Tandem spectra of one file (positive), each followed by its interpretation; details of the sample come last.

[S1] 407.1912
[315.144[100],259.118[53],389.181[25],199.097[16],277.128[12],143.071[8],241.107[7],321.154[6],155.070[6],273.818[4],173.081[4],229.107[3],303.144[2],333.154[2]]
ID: Fragments with one fitting formula: 155.070 C8H11O3+, 143.071 C7H11O3+. No confident formula. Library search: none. Observed at 10.4 min.

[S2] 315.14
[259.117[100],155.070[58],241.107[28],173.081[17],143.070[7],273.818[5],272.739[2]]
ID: Fragments with one fitting formula: 173.081 C8H13O4+, 143.070 C7H11O3+. No confident formula. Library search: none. Observed at 10.5 min.

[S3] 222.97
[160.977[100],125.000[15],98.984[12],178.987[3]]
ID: Probably not a sample metabolite as such: calcium adduct ion, CaC8H6NO2Cl+. Observed at 10.6 min.

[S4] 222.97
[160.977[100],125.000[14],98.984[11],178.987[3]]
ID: Probably not a sample metabolite as such: calcium adduct ion, CaC8H6NO2Cl+. Observed at 10.7 min.

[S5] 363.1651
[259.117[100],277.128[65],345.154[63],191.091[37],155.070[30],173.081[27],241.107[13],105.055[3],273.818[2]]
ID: Fragments with one fitting formula: 173.081 C8H13O4+, 155.070 C8H11O3+. No confident formula. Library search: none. Observed at 10.8 min.

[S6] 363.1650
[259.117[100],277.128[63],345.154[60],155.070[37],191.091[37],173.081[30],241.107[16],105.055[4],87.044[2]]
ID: Fragments with one fitting formula: 173.081 C8H13O4+, 155.070 C8H11O3+. No confident formula. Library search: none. Observed at 10.9 min.

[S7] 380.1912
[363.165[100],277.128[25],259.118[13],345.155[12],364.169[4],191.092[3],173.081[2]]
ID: No confident formula. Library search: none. Observed at 10.9 min.

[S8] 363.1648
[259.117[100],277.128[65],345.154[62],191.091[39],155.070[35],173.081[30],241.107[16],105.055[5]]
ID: Fragments with one fitting formula: 173.081 C8H13O4+, 155.070 C8H11O3+. No confident formula. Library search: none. Observed at 11.0 min.

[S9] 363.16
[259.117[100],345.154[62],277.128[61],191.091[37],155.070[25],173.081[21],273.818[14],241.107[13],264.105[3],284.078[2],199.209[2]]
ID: Fragments with one fitting formula: 173.081 C8H13O4+, 155.070 C8H11O3+. No confident formula. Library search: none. Observed at 11.2 min.

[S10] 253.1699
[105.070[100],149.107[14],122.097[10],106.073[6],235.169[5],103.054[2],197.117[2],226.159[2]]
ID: Fragments with one fitting formula: 149.107 C9H13N2+, 122.097 C8H12N+, 105.070 C8H9+. No confident formula. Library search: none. Observed at 11.4 min.

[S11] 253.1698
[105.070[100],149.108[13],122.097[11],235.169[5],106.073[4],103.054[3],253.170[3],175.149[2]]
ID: Fragments with one fitting formula: 149.108 C9H13N2+, 122.097 C8H12N+, 105.070 C8H9+. No confident formula. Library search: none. Observed at 11.4 min.

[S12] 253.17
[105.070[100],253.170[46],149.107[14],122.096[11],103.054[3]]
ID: Fragments with one fitting formula: 149.107 C9H13N2+, 122.096 C8H12N+, 105.070 C8H9+. No confident formula. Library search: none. Observed at 11.5 min.

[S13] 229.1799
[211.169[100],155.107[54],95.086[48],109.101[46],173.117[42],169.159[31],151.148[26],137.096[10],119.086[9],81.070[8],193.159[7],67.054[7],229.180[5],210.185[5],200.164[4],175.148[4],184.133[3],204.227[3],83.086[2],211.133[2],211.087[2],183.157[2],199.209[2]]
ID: Fragments with one fitting formula: 173.117 C9H17O3+, 169.159 C11H21O+, 155.107 C9H15O2+, 151.148 C11H19+, 109.101 C8H13+, 95.086 C7H11+, 81.070 C6H9+, 67.054 C5H7+. No confident formula. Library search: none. Observed at 11.5 min.

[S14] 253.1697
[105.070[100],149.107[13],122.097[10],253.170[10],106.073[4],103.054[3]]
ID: Fragments with one fitting formula: 149.107 C9H13N2+, 122.097 C8H12N+, 105.070 C8H9+. No confident formula. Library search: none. Observed at 11.6 min.

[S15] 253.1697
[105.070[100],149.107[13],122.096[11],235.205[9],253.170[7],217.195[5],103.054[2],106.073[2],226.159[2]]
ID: Fragments with one fitting formula: 149.107 C9H13N2+, 122.096 C8H12N+, 105.070 C8H9+. No confident formula. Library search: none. Observed at 11.7 min.

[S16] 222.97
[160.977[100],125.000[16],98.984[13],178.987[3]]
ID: Probably not a sample metabolite as such: calcium adduct ion, CaC8H6NO2Cl+. Observed at 11.9 min.

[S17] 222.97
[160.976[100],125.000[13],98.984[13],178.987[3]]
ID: Probably not a sample metabolite as such: calcium adduct ion, CaC8H6NO2Cl+. Observed at 12.1 min.

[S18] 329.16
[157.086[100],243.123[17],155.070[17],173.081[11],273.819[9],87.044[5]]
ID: Fragments with one fitting formula: 173.081 C8H13O4+, 157.086 C8H13O3+, 155.070 C8H11O3+, 87.044 C4H7O2+. No confident formula. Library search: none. Observed at 12.2 min.

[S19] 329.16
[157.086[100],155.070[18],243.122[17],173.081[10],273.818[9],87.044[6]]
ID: Fragments with one fitting formula: 173.081 C8H13O4+, 157.086 C8H13O3+, 155.070 C8H11O3+, 87.044 C4H7O2+. No confident formula. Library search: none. Observed at 12.3 min.

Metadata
Species named by the depositors: Bacteria
Mass spectrometer: LTQ Orbitrap
Study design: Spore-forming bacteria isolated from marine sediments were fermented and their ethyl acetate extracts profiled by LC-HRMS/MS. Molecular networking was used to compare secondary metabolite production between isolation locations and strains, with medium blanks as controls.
This injection: strain: isolate KP130; material: fermentation extract (cells and resin, ethyl acetate); method: LTQ Orbitrap positive mode; medium: ISP-2 broth with sea salt
Dataset: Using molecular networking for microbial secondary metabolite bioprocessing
